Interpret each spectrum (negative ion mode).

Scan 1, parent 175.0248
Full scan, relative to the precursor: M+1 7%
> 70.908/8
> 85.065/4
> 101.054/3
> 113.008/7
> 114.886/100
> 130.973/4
Reads as inorganic or metal-containing ion. Observed at 18.6 min. Collision energy 35.

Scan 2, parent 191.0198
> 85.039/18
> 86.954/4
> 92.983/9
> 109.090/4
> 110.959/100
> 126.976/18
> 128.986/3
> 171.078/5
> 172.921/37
Reads as inorganic or metal-containing ion. The spectrum may be mixed. Observed at 18.7 min. Collision energy 35.

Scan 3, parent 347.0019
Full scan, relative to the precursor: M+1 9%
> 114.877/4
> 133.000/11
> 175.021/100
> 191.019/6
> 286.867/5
Reads as inorganic or metal-containing ion. A better scan would help confirm this. Observed at 18.8 min. Collision energy 35.

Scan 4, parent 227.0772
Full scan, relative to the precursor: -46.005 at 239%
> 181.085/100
Best ion formula, uncertain: C7H15O8-. Another ion of the same compound would help confirm this. Much of the strong signal is not assigned to this ion. Observed at 18.9 min. Collision energy 35.

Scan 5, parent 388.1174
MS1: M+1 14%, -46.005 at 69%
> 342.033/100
Best ion formula, uncertain: C13H23O13-. The selected precursor is its M+1 isotope peak. Observed at 19.1 min. Collision energy 35.

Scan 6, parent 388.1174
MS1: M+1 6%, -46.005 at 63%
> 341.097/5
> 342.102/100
Best ion formula, uncertain: C13H23O13-. The selected precursor is its M+1 isotope peak. Observed at 19.1 min. Collision energy 35.

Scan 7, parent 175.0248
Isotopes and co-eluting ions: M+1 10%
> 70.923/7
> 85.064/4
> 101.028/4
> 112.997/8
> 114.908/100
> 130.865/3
Reads as inorganic or metal-containing ion. Observed at 19.2 min. Collision energy 35.

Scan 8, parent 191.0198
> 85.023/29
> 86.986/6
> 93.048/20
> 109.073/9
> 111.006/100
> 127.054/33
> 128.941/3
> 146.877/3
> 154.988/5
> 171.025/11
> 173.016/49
Ion C6H7O7-, likely [M-H]- of C6H8O7; structure open. Much of the strong signal is not assigned to this ion. The spectrum may be mixed. Observed at 19.2 min. Collision energy 35.

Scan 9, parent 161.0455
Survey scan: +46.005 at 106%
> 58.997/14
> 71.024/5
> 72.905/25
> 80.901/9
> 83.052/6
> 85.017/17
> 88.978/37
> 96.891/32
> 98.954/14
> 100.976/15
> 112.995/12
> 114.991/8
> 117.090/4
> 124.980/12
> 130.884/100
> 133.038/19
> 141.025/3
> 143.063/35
Best ion formula, uncertain: C6H9O5-. A better scan would help confirm this. Much of the strong signal is not assigned to this ion. Observed at 19.3 min. Collision energy 35.

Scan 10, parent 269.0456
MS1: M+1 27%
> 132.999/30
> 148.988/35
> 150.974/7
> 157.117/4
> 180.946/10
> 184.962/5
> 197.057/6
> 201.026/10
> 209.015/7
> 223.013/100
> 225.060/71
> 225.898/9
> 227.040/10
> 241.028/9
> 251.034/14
Best ion formula, uncertain: C15H9O5-. Observed at 19.3 min. Collision energy 35.

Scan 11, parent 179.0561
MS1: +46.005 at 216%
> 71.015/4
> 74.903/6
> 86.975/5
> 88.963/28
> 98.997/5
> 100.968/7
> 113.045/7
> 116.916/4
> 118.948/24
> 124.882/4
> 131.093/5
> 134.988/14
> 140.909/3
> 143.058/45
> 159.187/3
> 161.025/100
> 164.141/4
Best ion formula, uncertain: C6H11O6-. Much of the strong signal is not assigned to this ion. Observed at 19.4 min. Collision energy 35.

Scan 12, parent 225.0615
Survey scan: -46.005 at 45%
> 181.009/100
Best ion formula, uncertain: C7H13O8-. A better scan would help confirm this. Much of the strong signal is not assigned to this ion. Observed at 19.5 min. Collision energy 35.

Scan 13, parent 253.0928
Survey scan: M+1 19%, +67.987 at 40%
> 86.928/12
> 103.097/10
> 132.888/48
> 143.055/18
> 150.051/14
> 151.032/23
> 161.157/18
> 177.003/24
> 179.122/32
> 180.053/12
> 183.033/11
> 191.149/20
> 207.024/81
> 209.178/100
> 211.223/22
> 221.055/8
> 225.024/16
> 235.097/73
The ion is C9H17O8-. A better scan would help confirm this. Much of the strong signal is not assigned to this ion. Observed at 19.7 min. Collision energy 35.

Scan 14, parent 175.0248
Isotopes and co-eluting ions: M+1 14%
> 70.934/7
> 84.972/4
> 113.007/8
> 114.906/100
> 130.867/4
Reads as inorganic or metal-containing ion. Observed at 19.8 min. Collision energy 35.

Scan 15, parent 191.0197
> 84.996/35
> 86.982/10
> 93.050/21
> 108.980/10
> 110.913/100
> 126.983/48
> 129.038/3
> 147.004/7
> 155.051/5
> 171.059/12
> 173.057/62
Best ion formula, uncertain: C6H7O7-. A better scan would help confirm this. Much of the strong signal is not assigned to this ion. The spectrum may be mixed. Observed at 19.8 min. Collision energy 35.

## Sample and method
Listed for the study as a whole: Petroselinum crispum, blank sample
Instrument: LTQ-FT (Thermo Fisher Scientific)
Run details: tissue: shoot; treatment: greenhouse grown, 34S labeled; cultivar: Paramount; organism: Petroselinum crispum
Study: LC-MS analysis of parsley
